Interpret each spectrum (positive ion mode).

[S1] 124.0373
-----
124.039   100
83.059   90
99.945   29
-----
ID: Ion formula probably C4H7NNaO2+. This scan alone may not settle the call. Elutes at 7.4 min.

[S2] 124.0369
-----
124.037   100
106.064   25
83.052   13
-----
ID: Ion formula probably C4H7NNaO2+. This scan alone may not settle the call. Elutes at 7.1 min.

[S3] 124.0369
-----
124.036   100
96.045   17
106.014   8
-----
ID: Ion formula probably C4H7NNaO2+. This scan alone may not settle the call. Elutes at 7.3 min.
